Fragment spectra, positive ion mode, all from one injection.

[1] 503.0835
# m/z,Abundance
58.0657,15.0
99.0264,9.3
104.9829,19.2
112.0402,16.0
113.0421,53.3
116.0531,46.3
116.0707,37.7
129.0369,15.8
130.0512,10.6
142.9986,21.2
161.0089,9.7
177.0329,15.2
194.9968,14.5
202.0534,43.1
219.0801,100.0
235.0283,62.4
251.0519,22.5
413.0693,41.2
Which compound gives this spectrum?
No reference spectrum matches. Formula: undetermined. By mass alone: 116.0707 C5H10NO2+, 58.0657 C3H8N+. It comes off at 361 s.

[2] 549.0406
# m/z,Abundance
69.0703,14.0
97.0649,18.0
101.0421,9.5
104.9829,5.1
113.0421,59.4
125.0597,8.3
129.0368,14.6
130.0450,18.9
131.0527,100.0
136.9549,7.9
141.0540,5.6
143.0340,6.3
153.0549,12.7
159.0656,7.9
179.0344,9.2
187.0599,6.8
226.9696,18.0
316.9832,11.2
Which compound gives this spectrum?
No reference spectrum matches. Formula: undetermined. By mass alone: 159.0656 C7H11O4+, 153.0549 C8H9O3+, 143.0340 C6H7O4+, 125.0597 C7H9O2+, 97.0649 C6H9O+, 69.0703 C5H9+. It comes off at 362 s.

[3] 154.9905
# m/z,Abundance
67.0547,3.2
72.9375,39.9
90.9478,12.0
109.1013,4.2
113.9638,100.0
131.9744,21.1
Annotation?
Reads as inorganic or metal-containing ion. It comes off at 363 s.

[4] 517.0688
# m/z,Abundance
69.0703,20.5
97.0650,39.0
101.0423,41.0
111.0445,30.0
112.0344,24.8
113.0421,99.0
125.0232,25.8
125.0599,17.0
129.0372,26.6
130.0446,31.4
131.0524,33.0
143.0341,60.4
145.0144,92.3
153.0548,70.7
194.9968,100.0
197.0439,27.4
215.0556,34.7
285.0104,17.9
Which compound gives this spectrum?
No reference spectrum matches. Formula: undetermined. By mass alone: 153.0548 C8H9O3+, 143.0341 C6H7O4+, 125.0599 C7H9O2+, 125.0232 C6H5O3+, 111.0445 C6H7O2+, 97.0650 C6H9O+, 69.0703 C5H9+. It comes off at 363 s.

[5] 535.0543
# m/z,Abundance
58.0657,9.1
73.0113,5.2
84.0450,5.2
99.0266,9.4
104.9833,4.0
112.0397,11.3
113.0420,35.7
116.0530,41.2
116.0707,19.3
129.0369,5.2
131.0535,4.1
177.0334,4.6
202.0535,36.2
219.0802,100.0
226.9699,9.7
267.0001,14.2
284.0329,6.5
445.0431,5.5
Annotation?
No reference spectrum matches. Tentative formulas, best first: C17H20N4O12PS+, score 0.41. By mass alone: 116.0707 C5H10NO2+, 112.0397 C5H6NO2+, 84.0450 C4H6NO+, 58.0657 C3H8N+. It comes off at 363 s.

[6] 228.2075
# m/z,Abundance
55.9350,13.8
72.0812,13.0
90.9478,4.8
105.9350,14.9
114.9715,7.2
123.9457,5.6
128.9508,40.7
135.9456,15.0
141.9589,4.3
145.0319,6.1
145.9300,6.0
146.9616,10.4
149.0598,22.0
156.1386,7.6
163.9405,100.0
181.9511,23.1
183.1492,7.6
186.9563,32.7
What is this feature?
Tentative composition C12H26N3O+. This spectrum alone may not be enough to confirm it. Much of the strong signal is not assigned to this ion. It comes off at 364 s.

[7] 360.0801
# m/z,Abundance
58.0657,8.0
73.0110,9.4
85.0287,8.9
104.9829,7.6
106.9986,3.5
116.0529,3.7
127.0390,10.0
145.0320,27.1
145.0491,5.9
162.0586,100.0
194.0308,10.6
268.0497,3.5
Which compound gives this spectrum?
The ion is C18H15O8+. What was isolated is the M+1 isotope of that ion. It comes off at 365 s.

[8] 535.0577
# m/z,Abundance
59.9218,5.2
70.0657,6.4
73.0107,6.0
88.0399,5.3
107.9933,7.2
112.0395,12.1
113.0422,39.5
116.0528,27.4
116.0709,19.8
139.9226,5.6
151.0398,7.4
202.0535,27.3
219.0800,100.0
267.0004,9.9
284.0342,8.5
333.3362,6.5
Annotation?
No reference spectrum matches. Formula: undetermined. By mass alone: 116.0709 C5H10NO2+, 112.0395 C5H6NO2+, 88.0399 C3H6NO2+, 70.0657 C4H8N+. It comes off at 365 s.

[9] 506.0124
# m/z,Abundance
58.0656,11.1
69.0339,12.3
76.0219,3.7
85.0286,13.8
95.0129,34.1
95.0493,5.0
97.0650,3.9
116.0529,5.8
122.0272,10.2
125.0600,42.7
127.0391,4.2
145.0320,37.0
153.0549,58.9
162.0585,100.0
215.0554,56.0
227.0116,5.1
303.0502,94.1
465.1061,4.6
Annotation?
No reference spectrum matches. Formula: undetermined. By mass alone: 153.0549 C8H9O3+, 125.0600 C7H9O2+, 95.0493 C6H7O+, 95.0129 C5H3O2+, 85.0286 C4H5O2+, 69.0339 C4H5O+, 58.0656 C3H8N+. It comes off at 366 s.

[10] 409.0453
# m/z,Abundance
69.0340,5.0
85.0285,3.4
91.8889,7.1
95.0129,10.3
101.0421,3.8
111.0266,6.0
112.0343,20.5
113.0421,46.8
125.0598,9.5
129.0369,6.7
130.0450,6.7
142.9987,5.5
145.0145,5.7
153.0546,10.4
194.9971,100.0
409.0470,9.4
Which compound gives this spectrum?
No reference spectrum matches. Tentative formulas, best first: C15H13N4O8S+, score 0.63. The first would be C15H12N4O8S as [M+H]+. Assuming C15H13N4O8S+: fragment formulas: 153.0546 C8H9O3+, 125.0598 C7H9O2+, 111.0266 C6H7S+, 95.0129 C5H3O2+, 69.0340 C4H5O+. It comes off at 367 s.

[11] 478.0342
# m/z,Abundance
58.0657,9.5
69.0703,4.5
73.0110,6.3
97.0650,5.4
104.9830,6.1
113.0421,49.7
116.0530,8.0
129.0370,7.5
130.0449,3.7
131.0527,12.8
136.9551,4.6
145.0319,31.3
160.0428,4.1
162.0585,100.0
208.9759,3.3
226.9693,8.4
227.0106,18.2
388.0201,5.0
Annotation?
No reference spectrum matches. Formula: undetermined. By mass alone: 97.0650 C6H9O+, 58.0657 C3H8N+. It comes off at 370 s.

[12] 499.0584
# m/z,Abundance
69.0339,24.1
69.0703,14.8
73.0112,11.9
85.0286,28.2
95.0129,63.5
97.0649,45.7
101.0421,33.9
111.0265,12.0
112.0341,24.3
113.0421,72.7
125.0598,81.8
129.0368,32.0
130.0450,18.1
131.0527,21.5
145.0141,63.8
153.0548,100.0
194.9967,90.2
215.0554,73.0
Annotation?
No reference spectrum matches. Formula: undetermined. By mass alone: 153.0548 C8H9O3+, 125.0598 C7H9O2+, 97.0649 C6H9O+, 95.0129 C5H3O2+, 85.0286 C4H5O2+, 69.0703 C5H9+, 69.0339 C4H5O+. It comes off at 370 s.

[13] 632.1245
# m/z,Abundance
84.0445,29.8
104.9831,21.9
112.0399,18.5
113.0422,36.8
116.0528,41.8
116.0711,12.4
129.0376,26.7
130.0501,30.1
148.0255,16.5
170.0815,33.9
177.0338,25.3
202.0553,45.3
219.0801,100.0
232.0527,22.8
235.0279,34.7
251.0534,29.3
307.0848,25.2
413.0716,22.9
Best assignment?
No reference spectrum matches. Formula: undetermined. By mass alone: 170.0815 C8H12NO3+, 130.0501 C5H8NO3+, 116.0711 C5H10NO2+, 112.0399 C5H6NO2+, 84.0445 C4H6NO+. Commonly read as 84.0445 (glutamate or glutamine fragment), though other structures fit. It comes off at 371 s.

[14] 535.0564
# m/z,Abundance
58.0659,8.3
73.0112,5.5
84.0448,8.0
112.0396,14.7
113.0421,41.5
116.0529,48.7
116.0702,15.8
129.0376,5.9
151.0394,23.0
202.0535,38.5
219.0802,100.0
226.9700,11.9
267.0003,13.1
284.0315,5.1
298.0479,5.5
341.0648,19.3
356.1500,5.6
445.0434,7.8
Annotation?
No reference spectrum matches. Formula: undetermined. By mass alone: 116.0702 C5H10NO2+, 112.0396 C5H6NO2+, 84.0448 C4H6NO+. It comes off at 371 s.

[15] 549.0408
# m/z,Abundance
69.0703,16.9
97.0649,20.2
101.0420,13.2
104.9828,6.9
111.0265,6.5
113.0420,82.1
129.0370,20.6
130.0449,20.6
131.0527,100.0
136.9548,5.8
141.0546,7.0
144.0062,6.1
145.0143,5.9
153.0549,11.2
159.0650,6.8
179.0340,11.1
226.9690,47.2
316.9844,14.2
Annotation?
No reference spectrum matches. Formula: undetermined. By mass alone: 153.0549 C8H9O3+, 141.0546 C7H9O3+, 97.0649 C6H9O+, 69.0703 C5H9+. It comes off at 373 s.

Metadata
Acquired on: Q Exactive
Sample: extract: methanol-water 1:1; material: Onions; method: reverse phase C18, positive ESI, Q Exactive
Data set: Burger ingredients common human diet
Tags: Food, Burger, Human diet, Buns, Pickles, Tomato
